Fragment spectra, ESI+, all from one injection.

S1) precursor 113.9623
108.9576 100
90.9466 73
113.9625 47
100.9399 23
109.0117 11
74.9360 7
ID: Likely iron adduct ion: FeC2H4NO+. Eluted at 0.7 min.

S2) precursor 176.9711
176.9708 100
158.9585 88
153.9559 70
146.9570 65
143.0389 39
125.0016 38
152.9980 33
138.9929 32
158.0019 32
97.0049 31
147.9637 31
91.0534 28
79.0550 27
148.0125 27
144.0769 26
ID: Mass differences fit HPO3 to 97.0049. Likely formula CH6O6P2 ([M+H]+, ion CH7O6P2+). Eluted at 2.2 min.

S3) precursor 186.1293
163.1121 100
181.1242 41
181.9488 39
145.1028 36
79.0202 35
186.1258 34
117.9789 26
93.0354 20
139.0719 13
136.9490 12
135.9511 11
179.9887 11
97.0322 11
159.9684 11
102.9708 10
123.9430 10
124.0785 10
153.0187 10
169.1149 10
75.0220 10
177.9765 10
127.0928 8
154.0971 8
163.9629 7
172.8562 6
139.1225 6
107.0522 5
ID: No formula scored well. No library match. Eluted at 2.9 min.

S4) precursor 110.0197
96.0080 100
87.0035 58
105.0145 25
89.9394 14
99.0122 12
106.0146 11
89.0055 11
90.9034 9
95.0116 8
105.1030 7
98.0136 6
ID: Likely magnesium adduct ion: MgC2H4N3O+. A better scan would help confirm this. Eluted at 3.0 min.

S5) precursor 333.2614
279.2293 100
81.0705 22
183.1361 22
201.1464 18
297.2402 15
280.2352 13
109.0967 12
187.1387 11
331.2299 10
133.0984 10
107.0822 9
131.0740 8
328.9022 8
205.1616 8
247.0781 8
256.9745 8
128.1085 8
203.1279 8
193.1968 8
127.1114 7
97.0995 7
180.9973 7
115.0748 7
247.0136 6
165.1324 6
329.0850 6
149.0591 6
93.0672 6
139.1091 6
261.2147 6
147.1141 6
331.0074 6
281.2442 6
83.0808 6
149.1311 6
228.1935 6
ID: Mass differences fit 2 H2O to 297.2402, 3 H2O to 279.2293. Ion formula probably C18H37O5+. A better scan would help confirm this. Eluted at 3.3 min.

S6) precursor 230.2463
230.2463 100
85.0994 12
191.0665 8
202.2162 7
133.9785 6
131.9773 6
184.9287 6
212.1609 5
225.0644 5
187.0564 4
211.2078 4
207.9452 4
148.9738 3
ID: Ion formula probably C14H32NO+. A better scan would help confirm this. Eluted at 3.7 min.

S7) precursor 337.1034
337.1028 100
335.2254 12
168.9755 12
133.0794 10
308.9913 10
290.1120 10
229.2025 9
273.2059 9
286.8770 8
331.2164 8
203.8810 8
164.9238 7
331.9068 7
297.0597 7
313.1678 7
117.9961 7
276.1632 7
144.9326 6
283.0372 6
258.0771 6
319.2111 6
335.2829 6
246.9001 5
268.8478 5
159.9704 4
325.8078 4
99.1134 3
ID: Ion formula probably C18H18NaO5+. This ion alone may not settle the call. Eluted at 3.8 min.

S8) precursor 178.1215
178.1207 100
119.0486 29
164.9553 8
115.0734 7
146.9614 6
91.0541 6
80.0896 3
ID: Mass differences fit C3H9N to 119.0486. Formula candidates: C11H16NO+, score 0.13. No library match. Eluted at 4.1 min.

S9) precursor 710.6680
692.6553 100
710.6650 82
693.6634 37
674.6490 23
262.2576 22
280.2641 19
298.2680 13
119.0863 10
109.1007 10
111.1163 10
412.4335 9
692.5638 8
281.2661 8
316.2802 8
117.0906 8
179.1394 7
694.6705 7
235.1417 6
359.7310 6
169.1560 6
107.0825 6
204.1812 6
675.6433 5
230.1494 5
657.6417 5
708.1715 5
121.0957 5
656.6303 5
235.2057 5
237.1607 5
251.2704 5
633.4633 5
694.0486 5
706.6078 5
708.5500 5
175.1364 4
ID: Mass differences fit H2O to 692.6553, 2 H2O to 674.6490. A weak lead: Cer 44:1;O4, C44H87NO5, [M+H]+. Eluted at 7.6 min.

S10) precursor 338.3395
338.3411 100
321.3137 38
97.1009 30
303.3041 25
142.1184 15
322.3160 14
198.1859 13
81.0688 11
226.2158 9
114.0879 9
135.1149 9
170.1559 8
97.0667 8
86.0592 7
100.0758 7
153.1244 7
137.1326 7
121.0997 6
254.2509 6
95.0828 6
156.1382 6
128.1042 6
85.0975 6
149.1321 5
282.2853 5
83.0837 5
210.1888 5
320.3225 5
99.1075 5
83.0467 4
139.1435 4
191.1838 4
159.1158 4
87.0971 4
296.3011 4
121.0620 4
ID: Mass differences fit NH3 to 321.3137. Ion formula probably C22H44NO+. A better scan would help confirm this. Eluted at 7.7 min.

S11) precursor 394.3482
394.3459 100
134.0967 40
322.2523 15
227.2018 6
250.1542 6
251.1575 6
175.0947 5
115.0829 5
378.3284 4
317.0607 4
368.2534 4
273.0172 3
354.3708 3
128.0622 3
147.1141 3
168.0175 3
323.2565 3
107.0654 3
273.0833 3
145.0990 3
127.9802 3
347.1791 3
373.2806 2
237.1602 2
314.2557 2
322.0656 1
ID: Tentatively DODPA, CC(C)(C)CC(C)(C)c1ccc(Nc2ccc(C(C)(C)CC(C)(C)C)cc2)cc1 (C28H43N, [M+H]+). Class: Benzene and substituted derivatives. Eluted at 8.5 min.
Structure candidates for C28H43N [M+H]+, most likely first: DODPA, CC(C)(C)CC(C)(C)c1ccc(Nc2ccc(C(C)(C)CC(C)(C)C)cc2)cc1: 52%; CCC(C)CC(C)(C)c1ccc(Nc2ccc(C(C)(C)CC(C)(C)C)cc2)cc1: 3%; other: 45%

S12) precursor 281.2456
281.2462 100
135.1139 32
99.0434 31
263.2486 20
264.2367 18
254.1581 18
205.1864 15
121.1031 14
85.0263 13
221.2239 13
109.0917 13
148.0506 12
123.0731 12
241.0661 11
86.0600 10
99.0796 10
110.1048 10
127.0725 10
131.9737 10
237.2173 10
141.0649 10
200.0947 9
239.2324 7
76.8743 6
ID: Mass differences fit C2H4O2 to 221.2239. The ion is C18H33O2+. A better scan would help confirm this. Much of the strong signal is not assigned to this ion. Eluted at 8.8 min.

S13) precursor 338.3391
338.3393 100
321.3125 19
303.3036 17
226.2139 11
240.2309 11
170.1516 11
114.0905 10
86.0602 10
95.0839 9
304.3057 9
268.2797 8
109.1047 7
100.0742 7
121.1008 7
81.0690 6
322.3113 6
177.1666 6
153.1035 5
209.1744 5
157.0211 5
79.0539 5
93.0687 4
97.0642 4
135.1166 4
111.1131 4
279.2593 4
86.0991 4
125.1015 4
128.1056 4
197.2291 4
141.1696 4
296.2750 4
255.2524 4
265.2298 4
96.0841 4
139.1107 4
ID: Mass differences fit NH3 to 321.3125. No formula scored well. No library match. Eluted at 9.2 min.

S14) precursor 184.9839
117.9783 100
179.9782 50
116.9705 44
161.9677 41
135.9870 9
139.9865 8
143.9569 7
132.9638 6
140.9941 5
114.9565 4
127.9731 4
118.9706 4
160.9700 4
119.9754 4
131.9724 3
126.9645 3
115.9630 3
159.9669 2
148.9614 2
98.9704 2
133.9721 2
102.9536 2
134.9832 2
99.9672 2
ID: Reads as inorganic or metal-containing ion. Eluted at 10.3 min.

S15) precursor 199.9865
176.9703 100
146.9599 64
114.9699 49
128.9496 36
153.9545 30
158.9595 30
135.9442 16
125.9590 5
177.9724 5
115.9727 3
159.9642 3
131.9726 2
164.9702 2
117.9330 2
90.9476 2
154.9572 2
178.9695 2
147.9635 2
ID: Reads as inorganic or metal-containing ion. Eluted at 10.4 min.

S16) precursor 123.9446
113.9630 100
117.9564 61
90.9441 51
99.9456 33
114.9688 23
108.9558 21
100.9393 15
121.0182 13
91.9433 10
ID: Reads as inorganic or metal-containing ion. Eluted at 10.7 min.

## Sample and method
MS platform: maXis
Sample: run type: blank; method: RP C18 LC-MS/MS positive, maXis qTOF
Dataset: AMG 500 antibiotics 09222016
